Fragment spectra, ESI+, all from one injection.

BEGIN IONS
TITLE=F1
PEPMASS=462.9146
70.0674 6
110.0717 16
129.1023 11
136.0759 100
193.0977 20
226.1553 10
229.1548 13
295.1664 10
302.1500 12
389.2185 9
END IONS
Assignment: Fragments with one fitting formula: 136.0759 C8H10NO+, 129.1023 C6H13N2O+. Commonly read as 136.0759 (tyrosine immonium), though other structures fit. Retention time: 231 s.

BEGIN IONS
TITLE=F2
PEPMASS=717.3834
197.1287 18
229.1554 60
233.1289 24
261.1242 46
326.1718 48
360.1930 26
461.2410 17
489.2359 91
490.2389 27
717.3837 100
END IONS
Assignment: No annotation. Retention time: 233 s.

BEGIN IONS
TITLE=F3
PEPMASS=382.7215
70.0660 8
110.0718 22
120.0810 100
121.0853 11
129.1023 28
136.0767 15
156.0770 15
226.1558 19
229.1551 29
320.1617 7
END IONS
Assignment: Fragments with one fitting formula: 129.1023 C6H13N2O+. Retention time: 234 s.

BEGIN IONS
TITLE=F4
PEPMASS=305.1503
70.0667 6
116.0708 44 C5H10NO2+
120.0811 100
121.0839 8
144.1024 16 C7H14NO2+
162.0917 19 C10H12NO+
END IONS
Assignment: C16H21N2O4+; most likely C16H20N2O4 as [M+H]+. No structure assigned. Retention time: 236 s.

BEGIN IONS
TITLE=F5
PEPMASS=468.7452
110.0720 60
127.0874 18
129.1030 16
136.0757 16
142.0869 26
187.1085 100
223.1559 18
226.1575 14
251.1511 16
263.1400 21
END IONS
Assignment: Fragments with one fitting formula: 136.0757 C8H10NO+. Commonly read as 136.0757 (tyrosine immonium), though other structures fit. Retention time: 237 s.

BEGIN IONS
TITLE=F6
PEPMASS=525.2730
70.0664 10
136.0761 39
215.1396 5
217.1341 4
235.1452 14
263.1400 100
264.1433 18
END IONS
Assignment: The ion is C28H37N4O6+. Retention time: 238 s.

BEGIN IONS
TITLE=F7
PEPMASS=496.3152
70.0665 10
127.0871 47 C6H11N2O+
155.0821 100 C7H11N2O2+
156.0859 8
169.1338 12 C9H17N2O+
229.1554 97
230.1595 13
240.1714 16
268.1669 22
339.2396 9 C17H31N4O3+
END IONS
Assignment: C24H42N5O6+; most likely C24H41N5O6 as [M+H]+. No structure assigned. Retention time: 239 s.

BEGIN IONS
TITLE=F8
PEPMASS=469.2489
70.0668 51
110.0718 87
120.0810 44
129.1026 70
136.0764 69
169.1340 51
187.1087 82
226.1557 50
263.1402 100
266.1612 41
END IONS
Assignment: Fragments with one fitting formula: 129.1026 C6H13N2O+. Retention time: 239 s.

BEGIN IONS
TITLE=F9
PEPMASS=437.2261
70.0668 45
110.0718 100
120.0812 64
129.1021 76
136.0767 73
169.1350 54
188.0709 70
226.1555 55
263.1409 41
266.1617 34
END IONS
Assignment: Fragments with one fitting formula: 129.1021 C6H13N2O+. Retention time: 244 s.

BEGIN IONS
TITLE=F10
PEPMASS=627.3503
155.0815 55 C7H11N2O2+
183.1495 38 C10H19N2O+
217.1331 25 C13H17N2O+
252.1342 22 C12H18N3O3+
337.2240 65
365.2191 56
480.2816 26 C23H38N5O6+
484.2918 55 C26H38N5O4+
512.2862 41 C27H38N5O5+
627.3501 100 C32H47N6O7+ (precursor)
END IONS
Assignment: C32H47N6O7+; most likely C32H46N6O7 as [M+H]+. No structure assigned. Class: Polypeptides. Retention time: 246 s.
Structure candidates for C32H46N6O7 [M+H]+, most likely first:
CCC(C)C(NC(=O)C1CCCN1C(=O)CNC(=O)C1CCCN1C(=O)C(N)Cc1ccccc1)C(=O)N1CCCC1C(=O)O (in silico), p=0.07
CC(C)CC(NC(=O)C1CCCN1C(=O)CNC(=O)C1CCCN1C(=O)C(N)Cc1ccccc1)C(=O)N1CCCC1C(=O)O (in silico), p=0.05
something else, p=0.88

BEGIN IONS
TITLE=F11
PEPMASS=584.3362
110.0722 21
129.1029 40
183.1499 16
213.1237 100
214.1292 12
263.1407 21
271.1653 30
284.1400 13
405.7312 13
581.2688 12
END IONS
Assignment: Unassigned. Retention time: 250 s.

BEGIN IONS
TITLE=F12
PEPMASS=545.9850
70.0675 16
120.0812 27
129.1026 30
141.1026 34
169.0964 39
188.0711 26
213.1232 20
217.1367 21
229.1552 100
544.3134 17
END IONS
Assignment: Fragments with one fitting formula: 141.1026 C7H13N2O+, 129.1026 C6H13N2O+. Retention time: 251 s.

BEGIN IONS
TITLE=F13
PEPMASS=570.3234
136.0751 45 C8H10NO+
156.0761 31 C6H10N3O2+
183.1488 41 C10H19N2O+
185.1642 46 C10H21N2O+
211.1430 54 C11H19N2O2+
213.1586 29 C11H21N2O2+
217.1327 25 C13H17N2O+
247.1099 100 C16H13N3+•
520.2858 60 C24H38N7O6+ loss of CH6O2
570.3303 22 C25H44N7O8+ (precursor)
END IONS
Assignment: Ion formula probably C25H44N7O8+. This spectrum alone may not be enough to confirm it. Retention time: 255 s.

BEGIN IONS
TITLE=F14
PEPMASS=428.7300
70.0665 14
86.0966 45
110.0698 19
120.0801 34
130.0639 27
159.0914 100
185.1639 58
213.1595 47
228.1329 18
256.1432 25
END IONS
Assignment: Fragments with one fitting formula: 159.0914 C10H11N2+, 86.0966 C5H12N+. Commonly read as 159.0914 (tryptophan immonium), 86.0966 (leucine or isoleucine immonium), though other structures fit. Retention time: 257 s.

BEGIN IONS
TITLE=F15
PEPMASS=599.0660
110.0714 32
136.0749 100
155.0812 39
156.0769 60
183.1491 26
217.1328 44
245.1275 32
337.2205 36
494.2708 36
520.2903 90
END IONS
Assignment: Fragments with one fitting formula: 156.0769 C6H10N3O2+, 155.0812 C7H11N2O2+, 110.0714 C5H8N3+. Commonly read as 110.0714 (histidine immonium), though other structures fit. Retention time: 258 s.

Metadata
Source given for the study: food metagenome
Acquired on: maXis
Study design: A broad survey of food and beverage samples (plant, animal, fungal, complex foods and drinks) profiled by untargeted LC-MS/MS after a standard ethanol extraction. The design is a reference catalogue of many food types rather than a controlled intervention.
Extract: ethanol-water (19:1)
Method: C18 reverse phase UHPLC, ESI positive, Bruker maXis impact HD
Setting: solid material, frozen
Material: Cheese_cow_semi_hard_or_soft
Study: GFOP - Food - Beverage - Data set 1
Repository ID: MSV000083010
